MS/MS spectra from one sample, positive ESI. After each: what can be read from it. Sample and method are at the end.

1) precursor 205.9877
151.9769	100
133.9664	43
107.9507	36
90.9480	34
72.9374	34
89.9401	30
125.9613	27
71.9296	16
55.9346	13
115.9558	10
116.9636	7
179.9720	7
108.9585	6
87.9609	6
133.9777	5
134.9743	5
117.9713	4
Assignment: Likely inorganic or metal-containing ion. Estimated probability 0.80. RT 2.4 min.

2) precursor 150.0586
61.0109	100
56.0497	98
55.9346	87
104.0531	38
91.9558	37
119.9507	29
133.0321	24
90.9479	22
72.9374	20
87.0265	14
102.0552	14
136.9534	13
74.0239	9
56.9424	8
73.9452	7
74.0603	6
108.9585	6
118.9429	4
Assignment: Likely Methionine, CSCCC(N)C(=O)O (C5H11NO2S, [M+H]+). Class: Carboxylic acids and derivatives. Estimated probability 0.82. RT 2.5 min.
Annotated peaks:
- 133.0321 = C5H9O2S+ loss of NH3
- 104.0531 = C4H10NS+ loss of CH2O2
- 102.0552 = C4H8NO2+ loss of CH4S
- 87.0265 = C4H7S+ loss of CH5NO2
- 74.0603 = C3H8NO+ loss of C2H4OS
- 74.0239 = C2H4NO2+ loss of C3H8S
- 61.0109 = C2H5S+ loss of C3H7NO2
- 56.0497 = C3H6N+ loss of C2H6O2S
Candidates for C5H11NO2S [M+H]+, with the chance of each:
- Methionine, CSCCC(N)C(=O)O, p=0.82
- other, p=0.18

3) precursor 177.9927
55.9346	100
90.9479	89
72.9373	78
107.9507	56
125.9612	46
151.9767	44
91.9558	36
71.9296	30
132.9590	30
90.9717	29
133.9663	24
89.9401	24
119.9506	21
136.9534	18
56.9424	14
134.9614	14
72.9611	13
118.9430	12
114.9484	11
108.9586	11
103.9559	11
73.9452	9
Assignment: Likely inorganic or metal-containing ion. Estimated probability 0.80. RT 2.5 min.

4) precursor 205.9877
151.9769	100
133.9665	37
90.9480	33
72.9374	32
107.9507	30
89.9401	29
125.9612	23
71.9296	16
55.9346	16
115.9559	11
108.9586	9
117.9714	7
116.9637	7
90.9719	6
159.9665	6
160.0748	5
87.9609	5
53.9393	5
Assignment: Likely inorganic or metal-containing ion. Estimated probability 0.80. RT 2.5 min.

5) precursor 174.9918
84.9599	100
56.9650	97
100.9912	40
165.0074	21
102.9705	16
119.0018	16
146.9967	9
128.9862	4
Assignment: Reads as calcium adduct ion (CaC4H7O5+). Estimated probability 0.93. RT 2.4 min.

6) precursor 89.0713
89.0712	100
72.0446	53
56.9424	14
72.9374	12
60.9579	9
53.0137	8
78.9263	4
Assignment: C3H9N2O+; most likely C3H8N2O as [M+H]+. No structure assigned. Estimated probability 0.81. RT 2.2 min.
Annotated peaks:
- 89.0712 = C3H9N2O+ (precursor)
- 72.0446 = C3H6NO+ loss of NH3
Candidates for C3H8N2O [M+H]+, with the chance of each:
- 1,1-Dimethylurea, CN(C)C(N)=O, p=0.15
- ethylurea, CCNC(N)=O, p=0.08
- alaninamide, CC(N)C(N)=O, p=0.06
- beta-alaninamide, NCCC(N)=O, p=0.05
- other, p=0.66

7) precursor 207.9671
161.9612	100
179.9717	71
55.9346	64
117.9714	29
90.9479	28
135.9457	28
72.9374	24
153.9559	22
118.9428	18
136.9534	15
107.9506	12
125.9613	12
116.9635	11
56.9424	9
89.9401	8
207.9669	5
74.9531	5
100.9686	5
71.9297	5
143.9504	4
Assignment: Likely inorganic or metal-containing ion. Estimated probability 0.80. RT 2.5 min.

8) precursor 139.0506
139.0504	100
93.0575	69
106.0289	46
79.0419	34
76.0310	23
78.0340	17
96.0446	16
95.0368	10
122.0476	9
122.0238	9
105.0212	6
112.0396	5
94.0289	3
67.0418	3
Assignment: The ion is C6H7N2O2+. RT 2.4 min.

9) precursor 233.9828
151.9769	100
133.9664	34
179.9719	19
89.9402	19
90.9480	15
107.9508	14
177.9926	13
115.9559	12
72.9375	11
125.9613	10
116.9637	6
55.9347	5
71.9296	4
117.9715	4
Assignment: Likely inorganic or metal-containing ion. Estimated probability 0.80. RT 2.5 min.

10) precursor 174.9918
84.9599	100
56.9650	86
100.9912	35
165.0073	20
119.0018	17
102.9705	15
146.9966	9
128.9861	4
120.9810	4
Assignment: Reads as calcium adduct ion (CaC4H7O5+). Estimated probability 0.93. RT 2.4 min.

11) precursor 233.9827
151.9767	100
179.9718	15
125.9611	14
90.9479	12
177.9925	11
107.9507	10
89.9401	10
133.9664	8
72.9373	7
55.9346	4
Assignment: Likely inorganic or metal-containing ion. Estimated probability 0.80. RT 2.3 min.

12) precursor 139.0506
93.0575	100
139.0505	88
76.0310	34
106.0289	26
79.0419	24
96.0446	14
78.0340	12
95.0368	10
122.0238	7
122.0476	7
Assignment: The ion is C6H7N2O2+. RT 2.5 min.

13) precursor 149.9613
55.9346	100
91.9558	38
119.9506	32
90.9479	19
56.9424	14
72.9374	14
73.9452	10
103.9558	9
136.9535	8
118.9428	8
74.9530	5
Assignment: Likely inorganic or metal-containing ion. Estimated probability 0.80. RT 2.3 min.

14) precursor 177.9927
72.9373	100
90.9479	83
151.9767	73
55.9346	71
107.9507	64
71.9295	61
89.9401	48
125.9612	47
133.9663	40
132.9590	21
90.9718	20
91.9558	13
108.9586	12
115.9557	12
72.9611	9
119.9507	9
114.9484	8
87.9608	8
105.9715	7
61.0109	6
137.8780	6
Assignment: Likely inorganic or metal-containing ion. Estimated probability 0.80. RT 2.4 min.

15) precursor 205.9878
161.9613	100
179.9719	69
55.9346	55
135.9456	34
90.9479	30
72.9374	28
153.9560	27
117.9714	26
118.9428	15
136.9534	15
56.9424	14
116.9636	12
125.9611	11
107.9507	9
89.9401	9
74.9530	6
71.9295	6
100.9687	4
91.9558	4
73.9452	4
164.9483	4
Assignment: Likely inorganic or metal-containing ion. Estimated probability 0.80. RT 2.4 min.

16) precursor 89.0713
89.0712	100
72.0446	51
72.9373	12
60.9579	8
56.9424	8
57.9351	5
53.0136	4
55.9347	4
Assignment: C3H9N2O+; most likely C3H8N2O as [M+H]+. No structure assigned. Estimated probability 0.82. RT 2.2 min.
Annotated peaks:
- 89.0712 = C3H9N2O+ (precursor)
- 72.0446 = C3H6NO+ loss of NH3
Candidates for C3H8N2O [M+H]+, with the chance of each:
- 1,1-Dimethylurea, CN(C)C(N)=O, p=0.15
- ethylurea, CCNC(N)=O, p=0.08
- alaninamide, CC(N)C(N)=O, p=0.06
- beta-alaninamide, NCCC(N)=O, p=0.05
- other, p=0.66

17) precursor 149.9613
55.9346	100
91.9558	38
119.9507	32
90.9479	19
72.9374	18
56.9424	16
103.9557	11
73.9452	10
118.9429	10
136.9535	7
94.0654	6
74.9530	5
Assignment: Likely inorganic or metal-containing ion. Estimated probability 0.80. RT 2.2 min.

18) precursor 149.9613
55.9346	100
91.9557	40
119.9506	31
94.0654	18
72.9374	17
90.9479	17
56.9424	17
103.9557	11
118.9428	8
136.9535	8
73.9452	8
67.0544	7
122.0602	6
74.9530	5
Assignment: Likely inorganic or metal-containing ion. Estimated probability 0.80. RT 2.2 min.

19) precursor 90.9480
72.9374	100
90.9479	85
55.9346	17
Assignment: Likely inorganic or metal-containing ion. This scan alone may not settle the call. Estimated probability 0.78. RT 2.6 min.

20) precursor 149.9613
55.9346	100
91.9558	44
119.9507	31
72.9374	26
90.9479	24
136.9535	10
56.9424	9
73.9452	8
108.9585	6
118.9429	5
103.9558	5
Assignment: Likely inorganic or metal-containing ion. Estimated probability 0.80. RT 2.3 min.

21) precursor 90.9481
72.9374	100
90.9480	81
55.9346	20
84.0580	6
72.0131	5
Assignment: Reads as iron adduct ion (FeH3O2+). This scan alone may not settle the call. Estimated probability 0.92. RT 2.3 min.

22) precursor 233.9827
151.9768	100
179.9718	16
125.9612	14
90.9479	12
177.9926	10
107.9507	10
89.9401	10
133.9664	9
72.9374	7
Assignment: Likely inorganic or metal-containing ion. Estimated probability 0.80. RT 2.4 min.

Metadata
Organism: Mus musculus
Mass spectrometer: Orbitrap ID-X
Preparation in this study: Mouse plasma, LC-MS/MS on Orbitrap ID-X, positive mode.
Run details: method: positive mode, Orbitrap ID-X; treatment: Daboia russelii venom; time: 6 h; material: plasma
Dataset: Snake Metabolomics bothrops Daboia
Repository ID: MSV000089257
